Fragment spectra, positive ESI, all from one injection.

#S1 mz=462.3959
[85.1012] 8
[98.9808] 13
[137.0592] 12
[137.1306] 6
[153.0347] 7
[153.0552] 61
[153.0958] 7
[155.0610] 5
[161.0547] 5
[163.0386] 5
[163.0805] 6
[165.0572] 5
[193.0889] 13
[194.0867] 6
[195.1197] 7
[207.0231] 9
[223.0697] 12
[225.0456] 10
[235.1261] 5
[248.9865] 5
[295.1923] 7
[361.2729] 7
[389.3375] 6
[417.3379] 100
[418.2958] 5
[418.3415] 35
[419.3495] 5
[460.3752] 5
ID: Ion formula probably C29H52NO3+. This scan alone may not settle the call. Elutes at 9.2 min.

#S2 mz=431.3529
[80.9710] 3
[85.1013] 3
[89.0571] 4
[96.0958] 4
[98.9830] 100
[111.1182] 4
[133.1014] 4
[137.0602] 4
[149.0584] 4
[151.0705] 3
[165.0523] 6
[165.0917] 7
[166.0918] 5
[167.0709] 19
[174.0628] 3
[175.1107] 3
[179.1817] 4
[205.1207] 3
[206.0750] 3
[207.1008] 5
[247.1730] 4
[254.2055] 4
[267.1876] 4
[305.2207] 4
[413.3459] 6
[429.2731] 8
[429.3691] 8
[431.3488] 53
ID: Ion formula C28H47O3+; adduct and structure open. This scan alone may not settle the call. Much of the strong signal is not assigned to this ion. Elutes at 9.2 min.

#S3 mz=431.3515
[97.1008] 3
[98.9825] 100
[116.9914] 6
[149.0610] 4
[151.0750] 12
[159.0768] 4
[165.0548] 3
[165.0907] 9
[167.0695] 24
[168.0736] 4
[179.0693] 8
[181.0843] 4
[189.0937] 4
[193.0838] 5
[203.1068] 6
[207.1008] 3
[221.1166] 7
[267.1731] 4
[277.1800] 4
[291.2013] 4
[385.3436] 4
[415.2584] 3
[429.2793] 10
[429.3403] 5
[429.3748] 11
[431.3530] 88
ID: Ion formula probably C28H47O3+. This scan alone may not settle the call. Elutes at 9.2 min.

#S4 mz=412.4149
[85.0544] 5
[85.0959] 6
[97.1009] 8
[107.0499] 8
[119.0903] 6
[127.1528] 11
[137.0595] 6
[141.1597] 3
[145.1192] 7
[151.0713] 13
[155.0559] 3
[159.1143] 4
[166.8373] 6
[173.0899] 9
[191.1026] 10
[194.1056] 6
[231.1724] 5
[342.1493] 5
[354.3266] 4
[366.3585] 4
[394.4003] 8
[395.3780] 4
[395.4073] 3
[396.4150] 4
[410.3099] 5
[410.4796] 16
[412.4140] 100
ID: Ion formula probably C26H54NO2+. Elutes at 9.2 min.

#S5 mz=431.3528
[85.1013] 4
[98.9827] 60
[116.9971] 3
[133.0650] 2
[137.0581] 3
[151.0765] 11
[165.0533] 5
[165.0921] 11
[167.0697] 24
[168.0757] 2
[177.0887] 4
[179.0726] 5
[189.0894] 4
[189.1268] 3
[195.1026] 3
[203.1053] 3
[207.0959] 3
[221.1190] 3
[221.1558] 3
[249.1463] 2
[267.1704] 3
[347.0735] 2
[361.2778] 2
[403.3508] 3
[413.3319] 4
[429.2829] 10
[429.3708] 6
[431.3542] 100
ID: By mass alone: 167.0697 C9H11O3+, 85.1013 C6H13+. Elutes at 9.2 min.

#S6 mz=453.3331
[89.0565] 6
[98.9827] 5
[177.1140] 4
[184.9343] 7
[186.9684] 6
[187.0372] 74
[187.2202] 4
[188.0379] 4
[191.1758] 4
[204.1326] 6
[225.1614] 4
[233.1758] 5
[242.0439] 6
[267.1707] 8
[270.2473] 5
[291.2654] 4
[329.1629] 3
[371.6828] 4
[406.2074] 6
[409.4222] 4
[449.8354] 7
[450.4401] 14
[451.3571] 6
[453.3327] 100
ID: Ion formula probably C23H50O6P+. This scan alone may not settle the call. Elutes at 9.2 min.

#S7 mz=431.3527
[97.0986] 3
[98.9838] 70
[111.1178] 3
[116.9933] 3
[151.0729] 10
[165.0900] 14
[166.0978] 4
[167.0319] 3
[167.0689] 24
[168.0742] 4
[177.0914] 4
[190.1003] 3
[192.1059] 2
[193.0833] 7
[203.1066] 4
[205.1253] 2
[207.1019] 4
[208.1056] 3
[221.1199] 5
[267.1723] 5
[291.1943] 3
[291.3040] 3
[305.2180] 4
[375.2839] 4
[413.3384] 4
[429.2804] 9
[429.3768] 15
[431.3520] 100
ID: Ion formula probably C28H47O3+. This scan alone may not settle the call. Elutes at 9.2 min.

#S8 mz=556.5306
[109.0976] 3
[175.1375] 2
[240.2732] 4
[252.2685] 8 [C17H34N+]
[253.2693] 6
[264.2711] 3
[268.2643] 3
[270.2808] 25
[271.2837] 6
[282.2756] 4
[312.2882] 3 [C19H38NO2+]
[502.4951] 3 [C34H64NO+ (loss of 3 H2O)]
[503.5005] 2
[520.5072] 11 [C34H66NO2+ (loss of 2 H2O)]
[521.5131] 6
[536.5092] 3
[538.5189] 65 [C34H68NO3+ (loss of H2O)]
[539.5237] 20
[540.5214] 4
[554.4227] 4
[556.5287] 100 [C34H70NO4+ (precursor)]
ID: Ion C34H70NO4+, likely [M+H]+ of C34H69NO4; structure open. This scan alone may not settle the call. Elutes at 9.2 min.

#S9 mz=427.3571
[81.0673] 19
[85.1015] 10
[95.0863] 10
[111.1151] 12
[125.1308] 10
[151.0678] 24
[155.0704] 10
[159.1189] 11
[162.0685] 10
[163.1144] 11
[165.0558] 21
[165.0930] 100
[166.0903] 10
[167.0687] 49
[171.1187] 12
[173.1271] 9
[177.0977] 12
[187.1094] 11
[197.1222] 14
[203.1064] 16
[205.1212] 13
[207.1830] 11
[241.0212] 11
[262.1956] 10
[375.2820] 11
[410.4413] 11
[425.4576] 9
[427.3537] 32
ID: Ion formula probably C29H47O2+. Much of the strong signal is not assigned to this ion. Elutes at 9.3 min.

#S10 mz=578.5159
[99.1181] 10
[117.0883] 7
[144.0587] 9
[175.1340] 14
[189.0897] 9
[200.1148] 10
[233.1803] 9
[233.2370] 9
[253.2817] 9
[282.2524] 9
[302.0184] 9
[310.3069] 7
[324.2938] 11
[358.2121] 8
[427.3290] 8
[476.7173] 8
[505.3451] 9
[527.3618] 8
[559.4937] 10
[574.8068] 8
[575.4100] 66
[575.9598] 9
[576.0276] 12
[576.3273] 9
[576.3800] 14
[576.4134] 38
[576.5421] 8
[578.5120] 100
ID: Ion formula probably C36H68NO4+. This scan alone may not settle the call. Elutes at 9.3 min.

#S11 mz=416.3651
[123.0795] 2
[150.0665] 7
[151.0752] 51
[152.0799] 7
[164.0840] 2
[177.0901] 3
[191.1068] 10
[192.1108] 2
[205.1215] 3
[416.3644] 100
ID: By mass alone: 151.0752 C9H11O2+. Tentative formulas, best first: C24H51NO2P+ (score 0.13, explains 60%). Elutes at 9.4 min.

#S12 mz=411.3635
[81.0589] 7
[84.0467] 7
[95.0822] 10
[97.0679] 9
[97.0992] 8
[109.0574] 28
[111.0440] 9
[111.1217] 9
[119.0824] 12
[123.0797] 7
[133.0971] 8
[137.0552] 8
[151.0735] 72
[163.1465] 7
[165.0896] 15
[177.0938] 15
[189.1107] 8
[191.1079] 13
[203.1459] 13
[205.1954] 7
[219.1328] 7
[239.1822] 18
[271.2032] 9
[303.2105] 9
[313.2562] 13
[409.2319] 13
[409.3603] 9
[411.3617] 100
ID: Ion formula probably C29H47O+. This scan alone may not settle the call. Much of the strong signal is not assigned to this ion. Elutes at 9.4 min.

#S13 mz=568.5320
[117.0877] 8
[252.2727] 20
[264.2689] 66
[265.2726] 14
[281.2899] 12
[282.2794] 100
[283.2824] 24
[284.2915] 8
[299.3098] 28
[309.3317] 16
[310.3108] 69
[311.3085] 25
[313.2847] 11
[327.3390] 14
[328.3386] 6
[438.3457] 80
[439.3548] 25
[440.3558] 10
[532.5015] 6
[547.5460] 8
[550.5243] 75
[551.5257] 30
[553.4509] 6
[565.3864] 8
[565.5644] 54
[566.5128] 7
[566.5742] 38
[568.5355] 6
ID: Ion formula probably C35H70NO4+. This scan alone may not settle the call. Much of the strong signal is not assigned to this ion. Elutes at 9.4 min.

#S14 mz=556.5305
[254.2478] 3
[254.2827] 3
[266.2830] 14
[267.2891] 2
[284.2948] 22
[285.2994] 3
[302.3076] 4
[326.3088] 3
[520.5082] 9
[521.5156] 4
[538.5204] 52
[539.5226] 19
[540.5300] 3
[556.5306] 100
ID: Ion formula C34H70NO4+; adduct and structure open. Elutes at 9.4 min.

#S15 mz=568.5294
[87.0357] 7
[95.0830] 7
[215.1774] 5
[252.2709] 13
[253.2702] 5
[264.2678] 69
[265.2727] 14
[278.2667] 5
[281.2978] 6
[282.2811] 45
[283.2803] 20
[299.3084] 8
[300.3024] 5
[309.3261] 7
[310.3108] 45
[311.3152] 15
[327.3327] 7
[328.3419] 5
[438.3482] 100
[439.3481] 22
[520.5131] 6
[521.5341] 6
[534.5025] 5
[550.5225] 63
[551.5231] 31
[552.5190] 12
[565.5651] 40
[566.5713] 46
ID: Ion formula C35H70NO4+; adduct and structure open. This scan alone may not settle the call. Elutes at 9.4 min.

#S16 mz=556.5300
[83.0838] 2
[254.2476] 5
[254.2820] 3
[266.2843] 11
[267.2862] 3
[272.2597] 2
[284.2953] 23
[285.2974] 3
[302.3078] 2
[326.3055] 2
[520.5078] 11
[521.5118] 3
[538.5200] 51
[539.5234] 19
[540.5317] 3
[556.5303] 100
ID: Ion formula C34H70NO4+; adduct and structure open. Elutes at 9.4 min.

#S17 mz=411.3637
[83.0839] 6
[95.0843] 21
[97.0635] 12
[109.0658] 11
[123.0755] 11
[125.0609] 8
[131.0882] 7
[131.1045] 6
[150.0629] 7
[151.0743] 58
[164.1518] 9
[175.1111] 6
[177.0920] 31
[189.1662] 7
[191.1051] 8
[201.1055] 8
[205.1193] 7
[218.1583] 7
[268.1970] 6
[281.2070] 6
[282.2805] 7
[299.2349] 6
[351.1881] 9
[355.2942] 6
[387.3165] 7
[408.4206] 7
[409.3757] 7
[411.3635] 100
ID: Unassigned. Elutes at 9.4 min.

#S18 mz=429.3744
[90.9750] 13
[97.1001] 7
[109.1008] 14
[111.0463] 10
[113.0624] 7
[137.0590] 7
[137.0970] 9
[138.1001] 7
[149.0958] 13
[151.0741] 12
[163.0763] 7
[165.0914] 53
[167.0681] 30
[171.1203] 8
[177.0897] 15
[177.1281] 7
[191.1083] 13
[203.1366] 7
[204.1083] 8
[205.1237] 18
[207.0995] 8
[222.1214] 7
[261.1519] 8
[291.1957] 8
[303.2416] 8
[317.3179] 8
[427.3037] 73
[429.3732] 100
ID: Ion formula C29H49O2+; adduct and structure open. This scan alone may not settle the call. Elutes at 9.5 min.

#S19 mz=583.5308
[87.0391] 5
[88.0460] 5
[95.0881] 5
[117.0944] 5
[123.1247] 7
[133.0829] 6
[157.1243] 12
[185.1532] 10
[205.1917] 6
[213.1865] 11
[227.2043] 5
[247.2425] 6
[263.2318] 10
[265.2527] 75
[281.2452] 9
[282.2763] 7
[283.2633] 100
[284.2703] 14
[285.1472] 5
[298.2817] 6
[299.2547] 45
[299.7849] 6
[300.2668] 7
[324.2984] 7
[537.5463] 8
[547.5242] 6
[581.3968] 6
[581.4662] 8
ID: Ion formula probably C36H71O5+. Elutes at 9.5 min.

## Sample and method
Species: Homo sapiens
Acquired on: maXis
Study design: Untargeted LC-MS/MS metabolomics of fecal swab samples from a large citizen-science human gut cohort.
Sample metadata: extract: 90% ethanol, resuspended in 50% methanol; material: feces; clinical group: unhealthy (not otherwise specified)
Project: AmericanGut3K dataset
Keywords: Fecal
